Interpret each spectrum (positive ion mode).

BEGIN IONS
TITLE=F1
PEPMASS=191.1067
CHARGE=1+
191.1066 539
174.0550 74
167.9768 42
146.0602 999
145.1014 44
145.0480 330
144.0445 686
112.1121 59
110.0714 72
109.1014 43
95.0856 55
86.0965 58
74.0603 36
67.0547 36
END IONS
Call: Best ion formula, uncertain: C12H15O2+. Some main peaks are unassigned, so the spectrum may be mixed. Retention 1.8 min.

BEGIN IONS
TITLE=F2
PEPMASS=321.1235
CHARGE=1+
304.1901 293
303.1704 189
303.1341 97
286.1801 153
285.1594 122
204.0656 191 C11H10NO3+ (C8H7N lost)
186.0550 434 C11H8NO2+ (C8H9NO lost)
158.1175 79
158.0602 999 C10H8NO+ (C9H9NO2 lost)
150.0915 132 C9H12NO+ (C10H5NO2 lost)
137.0962 147
132.0293 95
118.0651 86 C8H8N+
86.0965 116
END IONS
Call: Best ion formula, uncertain: C19H17N2O3+. Retention 2.1 min.

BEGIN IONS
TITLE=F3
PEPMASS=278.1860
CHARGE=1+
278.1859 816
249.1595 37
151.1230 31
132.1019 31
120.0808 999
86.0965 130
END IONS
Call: Tentative formulas, best first: C15H24N3O2+ (100% of fragment height). If right, neutral C15H23N3O2, [M+H]+. If C15H24N3O2+: assigned ions: 120.0808 C8H10N+, 86.0965 C5H12N+. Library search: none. Retention 2.0 min.

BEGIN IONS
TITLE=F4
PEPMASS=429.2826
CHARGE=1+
429.2831 999 precursor
411.2485 182 C19H33N5O5+•
316.1974 553 C13H26N5O4+ (C6H11NO lost)
271.1764 196 C12H23N4O3+ (C7H14N2O2 lost)
229.1548 376 C11H21N2O3+
175.1194 193 C6H15N4O2+
171.1493 140 C9H19N2O+
158.0927 155 C6H12N3O2+
142.0863 193 C7H12NO2+
136.0759 175 C8H10NO+
114.0914 314 C6H12NO+
86.0965 439 C5H12N+
72.0810 560 C4H10N+
70.0654 589 C4H8N+
END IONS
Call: Ion C19H37N6O5+, likely [M+H]+ of C19H36N6O5; structure open. This scan alone may not settle the call. Retention 2.1 min.

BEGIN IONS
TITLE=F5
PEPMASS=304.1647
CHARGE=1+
287.1387 545 C16H19N2O3+ (NH3 lost)
258.1706 80
244.1544 178
205.0974 425 C11H13N2O2+ (C5H9NO lost)
198.1488 88
188.0707 633 C11H10NO2+ (C5H12N2O lost)
170.0602 228 C11H8NO+ (C5H14N2O2 lost)
159.0918 999 C10H11N2+ (C6H11NO3 lost)
146.0601 74 C9H8NO+ (C7H14N2O2 lost)
144.0809 385 C10H10N+ (C6H12N2O3 lost)
132.0808 294 C9H10N+ (C7H12N2O3 lost)
130.0652 185 C9H8N+ (C7H14N2O3 lost)
116.0707 102 C5H10NO2+ (C11H12N2O lost)
72.0811 779 C4H10N+
END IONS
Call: Likely Val-trp, CC(C)C(N)C(=O)NC(Cc1c[nH]c2ccccc12)C(=O)O or a close isomer (C16H21N3O3, [M+H]+). Retention 1.8 min.
Candidates for C16H21N3O3 [M+H]+, with the chance of each: Val-trp, CC(C)C(N)C(=O)NC(Cc1c[nH]c2ccccc12)C(=O)O (73%); tryptophylvaline, CC(C)C(NC(=O)C(N)Cc1c[nH]c2ccccc12)C(=O)O (4%); 2-(2-aminopentanoylamino)-3-(1H-indol-3-yl)propanoic acid, CCCC(N)C(=O)NC(Cc1c[nH]c2ccccc12)C(=O)O (3%); something else (20%)

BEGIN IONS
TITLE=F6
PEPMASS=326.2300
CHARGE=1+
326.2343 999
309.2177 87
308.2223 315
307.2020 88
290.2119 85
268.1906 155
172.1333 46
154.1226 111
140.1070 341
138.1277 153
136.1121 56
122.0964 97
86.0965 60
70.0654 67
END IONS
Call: Low-mass fragments fit 122.0964 C8H12N+, 86.0965 C5H12N+, 70.0654 C4H8N+. Often a marker: 86.0965 (leucine or isoleucine immonium), 70.0654 (proline immonium); isomers are possible. No confident formula. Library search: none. Retention 2.1 min.

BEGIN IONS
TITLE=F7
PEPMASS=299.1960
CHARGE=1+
299.1960 999 precursor
281.1855 400 C15H25N2O3+ (H2O lost)
267.1702 160 C14H23N2O3+ (CH4O lost)
263.1751 210 C15H23N2O2+ (2 H2O lost)
255.0948 197
249.1595 158 C14H21N2O2+ (CH6O2 lost)
231.0539 108
102.0549 92 C4H8NO2+ (C11H19NO2 lost)
95.0855 56 C7H11+
95.0604 53 C5H7N2+
86.0965 110 C5H12N+
84.0810 60 C5H10N+
84.0444 107 C4H6NO+
70.0655 115 C4H8N+
END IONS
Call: Best ion formula, uncertain: C15H27N2O4+. Retention 2.0 min.

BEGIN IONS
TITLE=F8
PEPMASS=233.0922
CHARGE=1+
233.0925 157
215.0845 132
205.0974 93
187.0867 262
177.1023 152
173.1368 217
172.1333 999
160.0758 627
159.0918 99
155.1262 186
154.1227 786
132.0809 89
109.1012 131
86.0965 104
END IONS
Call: Best ion formula, uncertain: C12H13N2O3+. Some main peaks are unassigned, so the spectrum may be mixed. Retention 1.8 min.

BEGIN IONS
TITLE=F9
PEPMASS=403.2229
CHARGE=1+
403.2228 442 precursor
385.2118 60 C22H29N2O4+ (H2O lost)
218.1008 61
217.0975 999 C12H13N2O2+ (C10H18O3 lost)
215.1182 212 C13H15N2O+ (C9H16O4 lost)
189.1023 226 C11H13N2O+
160.0758 85 C10H10NO+
158.0603 21
86.0965 29
72.0810 47 C4H10N+
72.0447 207 C3H6NO+
70.0654 29
END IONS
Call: Best ion formula, uncertain: C22H31N2O5+. Retention 2.1 min.

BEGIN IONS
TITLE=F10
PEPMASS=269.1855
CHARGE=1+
269.1855 999 precursor
252.1785 46
251.1750 730 C14H23N2O2+ (H2O lost)
251.1465 60
250.1431 119
247.0262 549
233.1647 237 C14H21N2O+ (2 H2O lost)
232.1333 50
229.0156 76
205.1254 140
187.1147 51
97.0760 186 C5H9N2+ (C9H16O3 lost)
95.0615 130
70.0664 79
END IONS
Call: Ion C14H25N2O3+, likely [M+H]+ of C14H24N2O3; structure open. Retention 2.0 min.

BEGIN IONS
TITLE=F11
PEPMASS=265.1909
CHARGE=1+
265.1909 999 precursor
248.1634 72 C15H22NO2+ (NH3 lost)
247.1356 171
183.1381 94 C11H19O2+ (C4H6N2 lost)
165.1275 141 C11H17O+ (C4H8N2O lost)
147.1169 219 C11H15+ (C4H10N2O2 lost)
123.1169 77 C9H15+ (C6H10N2O2 lost)
121.1011 74
120.0809 105 C8H10N+ (C7H15NO2 lost)
119.0855 81 C9H11+ (C6H14N2O2 lost)
105.0700 69 C8H9+ (C7H16N2O2 lost)
85.0649 118 C5H9O+ (C10H16N2O lost)
81.0701 170 C6H9+ (C9H16N2O2 lost)
71.0494 106 C4H7O+ (C11H18N2O lost)
END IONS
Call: Best ion formula, uncertain: C15H25N2O2+. Retention 2.1 min.

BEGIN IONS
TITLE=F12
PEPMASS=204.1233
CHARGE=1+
187.0967 383 C9H15O4+ (NH3 lost)
169.0860 165 C9H13O3+ (H2O + NH3 lost)
159.0638 79
158.0602 999
151.0754 149 C9H11O2+ (2 H2O + NH3 lost)
141.0911 204 C8H13O2+ (CH5NO2 lost)
136.0619 128
130.0652 97
128.1071 83
123.0805 540 C8H11O+ (CH7NO3 lost)
106.0500 88
95.0855 123 C7H11+ (C2H7NO4 lost)
84.0809 614
81.0701 117 C6H9+ (C3H9NO4 lost)
END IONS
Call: Best ion formula, uncertain: C9H18NO4+. Retention 1.8 min.

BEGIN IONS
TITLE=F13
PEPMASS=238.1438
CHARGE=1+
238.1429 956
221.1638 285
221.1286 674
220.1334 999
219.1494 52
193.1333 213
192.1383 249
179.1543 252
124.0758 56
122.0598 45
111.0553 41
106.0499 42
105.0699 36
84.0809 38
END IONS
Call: Best ion formula, uncertain: C13H20NO3+. Retention 2.0 min.

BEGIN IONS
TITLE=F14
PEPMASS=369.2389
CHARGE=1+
369.2395 999 precursor
352.2314 45
351.2283 532 C19H31N2O4+ (H2O lost)
351.1901 68
337.1758 58
333.2166 166 C19H29N2O3+ (2 H2O lost)
315.2063 66 C19H27N2O2+ (3 H2O lost)
172.1333 78 C9H18NO2+ (C10H15NO3 lost)
153.0409 61
152.0569 82
139.0502 208 C6H7N2O2+
109.0761 56 C6H9N2+
86.0965 68 C5H12N+
70.0655 57 C4H8N+
END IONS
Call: Likely O=C(O)CCCCCCC1C(=O)NC(=O)N1CCC(O)C1CCCCC1 (C19H32N2O5, [M+H]+). Retention 2.1 min.
Candidates for C19H32N2O5 [M+H]+, with the chance of each: O=C(O)CCCCCCC1C(=O)NC(=O)N1CCC(O)C1CCCCC1 (78%); something else (22%)

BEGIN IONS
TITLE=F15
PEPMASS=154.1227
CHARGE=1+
154.1227 999 precursor
135.0805 459
131.9743 334
125.0961 313 C8H13O+ (CH3N lost)
113.9637 767
111.0805 930 C7H11O+ (C2H5N lost)
109.1012 348 C8H13+ (CH3NO lost)
107.0856 516 C8H11+ (CH5NO lost)
93.0700 811 C7H9+ (C2H7NO lost)
91.0543 834 C7H7+ (C2H9NO lost)
79.0545 626 C6H7+ (C3H9NO lost)
72.9374 348
67.0546 453 C5H7+ (C4H9NO lost)
56.0500 991 C3H6N+ (C6H10O lost)
END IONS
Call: Ion C9H16NO+, likely [M+H]+ of C9H15NO; structure open. Retention 1.8 min.
Candidates for C9H17NO2 [M+H-H2O]+, with the chance of each: gabapentin, NCC1(CC(=O)O)CCCCC1 (14%); something else (86%)

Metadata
Source given for the study: environmental samples
MS platform: Q Exactive
Preparation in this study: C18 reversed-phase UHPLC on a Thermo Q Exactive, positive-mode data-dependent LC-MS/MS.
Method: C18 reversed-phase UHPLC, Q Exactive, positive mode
Title: EMP 500 Metabolomics
